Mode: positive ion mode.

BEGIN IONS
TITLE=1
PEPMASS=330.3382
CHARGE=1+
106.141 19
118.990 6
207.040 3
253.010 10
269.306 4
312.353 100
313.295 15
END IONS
Tentative composition C20H44NO2+. Much of the strong signal is not assigned to this ion. Eluted at 1818 s.

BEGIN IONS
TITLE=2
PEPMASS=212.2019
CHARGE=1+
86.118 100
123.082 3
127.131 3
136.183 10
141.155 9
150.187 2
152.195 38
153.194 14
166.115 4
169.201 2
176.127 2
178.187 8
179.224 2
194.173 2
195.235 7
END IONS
Tentative composition C13H26NO+. A better scan would help confirm this. Much of the strong signal is not assigned to this ion. Eluted at 1818 s.

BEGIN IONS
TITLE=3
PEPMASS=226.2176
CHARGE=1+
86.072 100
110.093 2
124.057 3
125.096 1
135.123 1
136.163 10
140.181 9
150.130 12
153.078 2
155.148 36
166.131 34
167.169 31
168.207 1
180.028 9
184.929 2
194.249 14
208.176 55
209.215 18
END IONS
Tentative composition C14H28NO+. Much of the strong signal is not assigned to this ion. Eluted at 1819 s.

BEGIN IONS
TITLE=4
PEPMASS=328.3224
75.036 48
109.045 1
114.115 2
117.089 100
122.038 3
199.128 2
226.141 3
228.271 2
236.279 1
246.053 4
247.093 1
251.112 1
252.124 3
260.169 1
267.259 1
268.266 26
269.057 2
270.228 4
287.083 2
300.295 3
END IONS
Tentative composition C20H42NO2+. Much of the strong signal is not assigned to this ion. Eluted at 1821 s.

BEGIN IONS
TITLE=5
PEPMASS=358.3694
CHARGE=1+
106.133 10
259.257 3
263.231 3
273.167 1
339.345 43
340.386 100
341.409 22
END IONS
Tentative composition C22H48NO2+. A better scan would help confirm this. Much of the strong signal is not assigned to this ion. Eluted at 1822 s.

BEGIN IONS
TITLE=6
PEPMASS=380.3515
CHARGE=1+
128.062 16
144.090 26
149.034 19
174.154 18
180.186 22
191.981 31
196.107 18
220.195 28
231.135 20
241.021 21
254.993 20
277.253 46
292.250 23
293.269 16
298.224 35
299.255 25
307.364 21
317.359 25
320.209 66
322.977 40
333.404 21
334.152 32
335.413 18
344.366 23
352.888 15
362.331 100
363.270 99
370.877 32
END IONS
Tentative composition C22H47NNaO2+. Another ion of the same compound would help confirm this. Much of the strong signal is not assigned to this ion. Eluted at 1823 s.

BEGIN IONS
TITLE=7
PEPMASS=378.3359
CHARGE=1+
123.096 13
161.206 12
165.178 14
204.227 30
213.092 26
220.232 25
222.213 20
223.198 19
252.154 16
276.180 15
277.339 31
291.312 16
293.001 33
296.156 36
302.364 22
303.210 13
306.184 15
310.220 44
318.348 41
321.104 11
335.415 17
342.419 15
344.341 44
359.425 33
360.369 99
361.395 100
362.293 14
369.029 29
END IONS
The ion is C22H45NNaO2+. Another ion of the same compound would help confirm this. Much of the strong signal is not assigned to this ion. Eluted at 1825 s.

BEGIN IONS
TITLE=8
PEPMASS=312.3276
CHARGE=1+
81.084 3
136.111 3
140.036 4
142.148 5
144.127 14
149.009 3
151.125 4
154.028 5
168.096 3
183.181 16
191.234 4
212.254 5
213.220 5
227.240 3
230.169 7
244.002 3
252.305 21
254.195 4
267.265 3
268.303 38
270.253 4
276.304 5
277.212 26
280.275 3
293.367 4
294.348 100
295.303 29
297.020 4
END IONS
Tentative composition C20H42NO+. Much of the strong signal is not assigned to this ion. Eluted at 1826 s.

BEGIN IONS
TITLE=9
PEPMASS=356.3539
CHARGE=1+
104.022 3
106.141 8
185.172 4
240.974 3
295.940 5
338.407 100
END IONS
The ion is C22H46NO2+. Much of the strong signal is not assigned to this ion. Eluted at 1827 s.

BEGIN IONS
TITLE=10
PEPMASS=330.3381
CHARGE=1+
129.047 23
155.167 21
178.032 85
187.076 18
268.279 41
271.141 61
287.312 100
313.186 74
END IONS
Tentative composition C20H44NO2+. Much of the strong signal is not assigned to this ion. Eluted at 1827 s.

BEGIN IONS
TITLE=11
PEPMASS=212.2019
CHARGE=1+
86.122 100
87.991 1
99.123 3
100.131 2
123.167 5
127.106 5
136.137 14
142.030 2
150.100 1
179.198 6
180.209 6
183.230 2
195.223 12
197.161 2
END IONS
Tentative composition C13H26NO+. Much of the strong signal is not assigned to this ion. Eluted at 1828 s.

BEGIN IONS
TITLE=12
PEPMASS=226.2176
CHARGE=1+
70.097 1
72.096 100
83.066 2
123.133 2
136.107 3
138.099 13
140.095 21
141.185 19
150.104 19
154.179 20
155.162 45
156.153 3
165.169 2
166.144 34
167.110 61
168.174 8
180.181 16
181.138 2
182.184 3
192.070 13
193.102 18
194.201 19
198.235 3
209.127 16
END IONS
Tentative composition C14H28NO+. A better scan would help confirm this. Much of the strong signal is not assigned to this ion. Eluted at 1828 s.

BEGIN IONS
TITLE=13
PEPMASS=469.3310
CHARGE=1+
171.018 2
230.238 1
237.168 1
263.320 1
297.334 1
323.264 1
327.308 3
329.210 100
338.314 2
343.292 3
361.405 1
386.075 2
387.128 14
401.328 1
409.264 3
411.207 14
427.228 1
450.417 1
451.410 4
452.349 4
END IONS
Tentative composition C28H46NaO4+. Eluted at 1829 s.
Peak formulas, by exact mass: 329.210: C19H30NaO3+

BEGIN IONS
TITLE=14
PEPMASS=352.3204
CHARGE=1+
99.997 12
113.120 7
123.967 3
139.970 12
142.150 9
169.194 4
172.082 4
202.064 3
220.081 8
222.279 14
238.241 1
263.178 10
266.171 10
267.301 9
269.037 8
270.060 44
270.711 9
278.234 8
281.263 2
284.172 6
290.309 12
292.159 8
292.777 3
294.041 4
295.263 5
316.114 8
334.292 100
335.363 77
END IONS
Tentative composition C20H43NNaO2+. Another ion of the same compound would help confirm this. Much of the strong signal is not assigned to this ion. Eluted at 1829 s.

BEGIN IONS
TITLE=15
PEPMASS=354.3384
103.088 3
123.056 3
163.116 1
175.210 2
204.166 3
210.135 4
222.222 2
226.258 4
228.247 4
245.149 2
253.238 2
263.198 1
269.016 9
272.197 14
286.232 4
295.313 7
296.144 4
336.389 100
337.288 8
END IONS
Tentative composition C22H44NO2+. Much of the strong signal is not assigned to this ion. Eluted at 1830 s.

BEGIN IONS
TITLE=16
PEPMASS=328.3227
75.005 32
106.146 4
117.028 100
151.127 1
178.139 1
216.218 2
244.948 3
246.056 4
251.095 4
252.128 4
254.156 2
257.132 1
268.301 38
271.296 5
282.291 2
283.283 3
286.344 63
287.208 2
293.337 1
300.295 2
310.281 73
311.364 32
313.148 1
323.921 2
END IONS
Tentative composition C20H42NO2+. Much of the strong signal is not assigned to this ion. Eluted at 1830 s.

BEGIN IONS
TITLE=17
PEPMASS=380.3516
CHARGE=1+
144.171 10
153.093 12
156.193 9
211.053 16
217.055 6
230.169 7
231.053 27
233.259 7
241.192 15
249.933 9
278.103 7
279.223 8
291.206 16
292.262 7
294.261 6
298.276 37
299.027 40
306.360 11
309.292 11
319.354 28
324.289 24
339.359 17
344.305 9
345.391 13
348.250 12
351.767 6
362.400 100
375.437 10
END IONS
Tentative composition C22H47NNaO2+. Another ion of the same compound would help confirm this. Much of the strong signal is not assigned to this ion. Eluted at 1832 s.

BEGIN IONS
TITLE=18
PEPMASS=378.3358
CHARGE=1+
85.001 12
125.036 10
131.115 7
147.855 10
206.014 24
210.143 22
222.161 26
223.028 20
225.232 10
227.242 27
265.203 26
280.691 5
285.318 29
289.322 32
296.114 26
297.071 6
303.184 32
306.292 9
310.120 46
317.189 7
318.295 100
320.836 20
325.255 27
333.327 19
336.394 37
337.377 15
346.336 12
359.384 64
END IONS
Tentative composition C22H45NNaO2+. Another ion of the same compound would help confirm this. Much of the strong signal is not assigned to this ion. Eluted at 1834 s.

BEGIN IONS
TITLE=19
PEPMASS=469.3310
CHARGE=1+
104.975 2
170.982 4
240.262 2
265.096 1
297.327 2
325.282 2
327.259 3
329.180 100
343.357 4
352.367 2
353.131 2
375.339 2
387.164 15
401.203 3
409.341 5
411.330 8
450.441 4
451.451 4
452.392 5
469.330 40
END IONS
Tentative composition C28H46NaO4+. A better scan would help confirm this. Much of the strong signal is not assigned to this ion. Eluted at 1838 s.

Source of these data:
Source: Homo sapiens
MS platform: LTQ Orbitrap Velos
Material: cells
Strain: HEK293T
Time: 48 h
Treatment: viral protein NSP12 plasmid
Project: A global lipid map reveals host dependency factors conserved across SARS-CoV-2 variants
